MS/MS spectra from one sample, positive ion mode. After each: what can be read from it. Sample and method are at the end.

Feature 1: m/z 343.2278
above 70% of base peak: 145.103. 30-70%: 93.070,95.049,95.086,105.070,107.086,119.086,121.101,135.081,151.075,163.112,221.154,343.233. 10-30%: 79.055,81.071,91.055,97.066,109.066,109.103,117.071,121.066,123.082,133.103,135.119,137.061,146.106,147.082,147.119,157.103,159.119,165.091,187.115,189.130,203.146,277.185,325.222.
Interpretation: Fragments with one fitting formula: 163.112 C11H15O+, 135.081 C9H11O+, 121.101 C9H13+, 119.086 C9H11+, 107.086 C8H11+, 105.070 C8H9+, 95.086 C7H11+, 95.049 C6H7O+, 93.070 C7H9+, 79.055 C6H7+. It comes off at 298 s.

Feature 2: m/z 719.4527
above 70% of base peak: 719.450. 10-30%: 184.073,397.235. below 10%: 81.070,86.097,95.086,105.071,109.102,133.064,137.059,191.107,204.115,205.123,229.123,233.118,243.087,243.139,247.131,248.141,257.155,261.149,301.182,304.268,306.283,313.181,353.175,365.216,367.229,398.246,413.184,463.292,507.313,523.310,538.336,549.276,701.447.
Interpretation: Fragments with one fitting formula: 95.086 C7H11+, 86.097 C5H12N+, 81.070 C6H9+. It comes off at 298 s.

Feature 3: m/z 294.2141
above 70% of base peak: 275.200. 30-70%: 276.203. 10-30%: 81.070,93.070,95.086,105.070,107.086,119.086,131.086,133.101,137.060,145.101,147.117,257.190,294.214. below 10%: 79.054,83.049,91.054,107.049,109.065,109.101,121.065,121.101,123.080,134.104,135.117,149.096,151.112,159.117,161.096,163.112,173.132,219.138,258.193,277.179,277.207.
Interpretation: Composition C18H29O3+; not identified further. The selected precursor is its M+1 isotope peak. It comes off at 299 s.

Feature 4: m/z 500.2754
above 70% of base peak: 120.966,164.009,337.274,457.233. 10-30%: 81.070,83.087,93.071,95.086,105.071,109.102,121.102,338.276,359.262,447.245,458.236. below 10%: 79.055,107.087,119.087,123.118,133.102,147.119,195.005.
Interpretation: Composition C23H44NNaO7P+; not identified further. A better scan would help confirm this. It comes off at 299 s.
Peak assignments: 457.233 C21H39NaO7P+ (C2H5N lost) | 337.274 C21H37O3+ | 164.009 C2H8NNaO4P+ | 105.071 C8H9+ | 95.086 C7H11+ | 93.071 C7H9+ | 83.087 C6H11+ | 81.070 C6H9+ | 79.055 C6H7+

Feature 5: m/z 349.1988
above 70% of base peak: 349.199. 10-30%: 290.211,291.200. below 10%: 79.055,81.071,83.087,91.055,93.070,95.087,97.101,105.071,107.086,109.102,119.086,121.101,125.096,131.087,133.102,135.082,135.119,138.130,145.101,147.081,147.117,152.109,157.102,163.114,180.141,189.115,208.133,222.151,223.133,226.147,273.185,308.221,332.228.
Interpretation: C18H30NaO5+; most likely C18H30O5 as [M+Na]+. No structure assigned. It comes off at 299 s.
Peak assignments: 349.199 C18H30NaO5+ precursor | 273.185 C18H25O2+ (H5NaO3 lost) | 223.133 C13H19O3+ | 157.102 C12H13+ | 147.117 C11H15+ | 147.081 C10H11O+ | 145.101 C11H13+ | 133.102 C10H13+ | 125.096 C8H13O+ | 121.101 C9H13+ | 119.086 C9H11+ | 109.102 C8H13+ | 107.086 C8H11+ | 105.071 C8H9+ | 97.101 C7H13+ | 93.070 C7H9+ | 91.055 C7H7+ | 83.087 C6H11+ | 81.071 C6H9+ | 79.055 C6H7+

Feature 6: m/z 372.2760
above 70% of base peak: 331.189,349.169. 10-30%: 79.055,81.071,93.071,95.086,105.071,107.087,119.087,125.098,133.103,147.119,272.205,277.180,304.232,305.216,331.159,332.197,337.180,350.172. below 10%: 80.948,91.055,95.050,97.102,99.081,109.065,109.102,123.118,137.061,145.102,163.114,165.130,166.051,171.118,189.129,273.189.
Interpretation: Ion formula probably C20H38NO5+. A better scan would help confirm this. Much of the strong signal is not assigned to this ion. It comes off at 300 s.

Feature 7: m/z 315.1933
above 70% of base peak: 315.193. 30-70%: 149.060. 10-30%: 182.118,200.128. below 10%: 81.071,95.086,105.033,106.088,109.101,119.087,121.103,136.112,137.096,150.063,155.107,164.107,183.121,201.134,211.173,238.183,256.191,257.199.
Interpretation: Ion formula probably C18H28NaO3+. It comes off at 300 s.

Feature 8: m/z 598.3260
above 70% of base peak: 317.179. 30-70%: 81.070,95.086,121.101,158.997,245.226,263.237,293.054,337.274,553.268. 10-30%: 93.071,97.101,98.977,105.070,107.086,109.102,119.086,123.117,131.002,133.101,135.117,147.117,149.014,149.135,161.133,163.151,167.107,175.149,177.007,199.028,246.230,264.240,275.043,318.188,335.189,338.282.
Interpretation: Tentatively the lipid SQMG 18:2 (C27H48O11S, [M+NH4]+). A better scan would help confirm this. It comes off at 301 s.
Peak assignments: 553.268 C25H45O11S+ (C2H7N lost) | 337.274 C21H37O3+ | 335.189 C16H31O5S+ | 318.188 C19H28NOS+ | 317.179 C16H29O4S+ | 293.054 C7H17O10S+ | 275.043 C7H15O9S+ | 263.237 C18H31O+ | 245.226 C18H29+ | 199.028 C5H11O6S+ | 175.149 C13H19+ | 167.107 C10H15O2+ | 161.133 C12H17+ | 158.997 C2H7O6S+ | 147.117 C11H15+ | 135.117 C10H15+ | 133.101 C10H13+ | 123.117 C9H15+ | 121.101 C9H13+ | 119.086 C9H11+ | 107.086 C8H11+ | 105.070 C8H9+ | 97.101 C7H13+ | 95.086 C7H11+ | 93.071 C7H9+ | 81.070 C6H9+

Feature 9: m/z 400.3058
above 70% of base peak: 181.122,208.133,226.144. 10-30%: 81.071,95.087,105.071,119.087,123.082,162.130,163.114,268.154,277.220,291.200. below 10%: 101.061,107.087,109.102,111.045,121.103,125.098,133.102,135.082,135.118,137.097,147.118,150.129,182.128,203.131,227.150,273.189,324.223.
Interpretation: Ion formula probably C22H42NO5+. A better scan would help confirm this. It comes off at 303 s.
Peak assignments: 226.144 C12H20NO3+ | 208.133 C12H18NO2+ | 181.122 C11H17O2+ | 111.045 C6H7O2+ | 95.087 C7H11+

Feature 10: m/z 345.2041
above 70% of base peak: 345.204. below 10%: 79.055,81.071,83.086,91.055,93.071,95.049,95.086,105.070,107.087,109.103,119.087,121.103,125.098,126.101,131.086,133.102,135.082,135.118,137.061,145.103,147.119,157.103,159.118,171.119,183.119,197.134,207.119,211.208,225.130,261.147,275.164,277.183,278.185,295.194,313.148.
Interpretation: C19H30NaO4+; most likely C19H30O4 as [M+Na]+. No structure assigned. It comes off at 304 s.

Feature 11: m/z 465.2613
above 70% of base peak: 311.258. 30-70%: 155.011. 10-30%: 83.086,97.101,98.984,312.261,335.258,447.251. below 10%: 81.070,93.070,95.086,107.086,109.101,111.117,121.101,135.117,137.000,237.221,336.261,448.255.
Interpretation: Ion formula probably C22H42O8P+. Class: Glycerophospholipids. It comes off at 304 s.
Peak assignments: 447.251 C22H40O7P+ (H2O lost) | 335.258 C21H35O3+ | 311.258 C19H35O3+ | 237.221 C16H29O+ | 155.011 C3H8O5P+ | 137.000 C3H6O4P+ | 135.117 C10H15+ | 121.101 C9H13+ | 111.117 C8H15+ | 109.101 C8H13+ | 107.086 C8H11+ | 98.984 H4O4P+ | 97.101 C7H13+ | 95.086 C7H11+ | 93.070 C7H9+ | 83.086 C6H11+ | 81.070 C6H9+

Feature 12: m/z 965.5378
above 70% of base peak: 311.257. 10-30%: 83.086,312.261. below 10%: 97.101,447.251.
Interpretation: Ion formula probably C44H87O18P2+. It comes off at 305 s.
Peak assignments: 447.251 C22H40O7P+ | 311.257 C19H35O3+ | 97.101 C7H13+ | 83.086 C6H11+

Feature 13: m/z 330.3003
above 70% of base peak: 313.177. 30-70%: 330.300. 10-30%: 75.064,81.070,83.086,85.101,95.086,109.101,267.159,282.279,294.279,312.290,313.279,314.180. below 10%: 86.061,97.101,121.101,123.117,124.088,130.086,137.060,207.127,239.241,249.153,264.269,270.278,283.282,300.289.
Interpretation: C19H40NO3+; most likely C19H39NO3 as [M+H]+. No structure assigned. It comes off at 306 s.

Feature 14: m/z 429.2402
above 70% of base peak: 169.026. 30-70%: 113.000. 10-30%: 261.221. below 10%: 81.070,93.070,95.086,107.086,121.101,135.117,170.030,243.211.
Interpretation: Ranked ion formulas (unconfirmed): C22H38O6P+ (score 0.81, explains 93%); C27H34NaO3+ (score 0.10, explains 93%). The first would be C22H37O6P as [M+H]+. If C22H38O6P+: peaks explained: 261.221 C18H29O+, 243.211 C18H27+, 169.026 C4H10O5P+, 135.117 C10H15+, 121.101 C9H13+, 113.000 CH6O4P+, 107.086 C8H11+, 95.086 C7H11+, 93.070 C7H9+, 81.070 C6H9+. It comes off at 306 s.

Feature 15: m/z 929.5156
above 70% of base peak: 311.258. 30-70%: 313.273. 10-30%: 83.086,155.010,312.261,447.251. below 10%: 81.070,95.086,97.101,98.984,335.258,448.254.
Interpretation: Fragments with one fitting formula: 97.101 C7H13+, 95.086 C7H11+, 83.086 C6H11+, 81.070 C6H9+. It comes off at 307 s.

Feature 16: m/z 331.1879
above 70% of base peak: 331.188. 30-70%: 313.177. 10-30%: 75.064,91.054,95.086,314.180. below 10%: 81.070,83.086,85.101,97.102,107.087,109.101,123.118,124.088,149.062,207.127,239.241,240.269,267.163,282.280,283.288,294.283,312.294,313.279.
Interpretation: Ion formula probably C18H28NaO4+. A better scan would help confirm this. It comes off at 307 s.
Peak assignments: 331.188 C18H28NaO4+ precursor | 313.177 C18H26NaO3+ (H2O lost) | 109.101 C8H13+ | 107.087 C8H11+ | 97.102 C7H13+ | 95.086 C7H11+ | 91.054 C7H7+ | 85.101 C6H13+ | 83.086 C6H11+ | 81.070 C6H9+

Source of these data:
Species: Zea mays with Bacillus subtilis
MS platform: Q-Exactive
Preparation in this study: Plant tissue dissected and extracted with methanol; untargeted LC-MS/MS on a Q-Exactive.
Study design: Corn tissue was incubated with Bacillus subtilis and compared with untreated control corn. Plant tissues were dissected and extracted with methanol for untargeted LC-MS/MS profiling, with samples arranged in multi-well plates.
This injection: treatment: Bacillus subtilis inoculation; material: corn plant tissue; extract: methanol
Project: Corn-Bacillus Interaction V
Tags: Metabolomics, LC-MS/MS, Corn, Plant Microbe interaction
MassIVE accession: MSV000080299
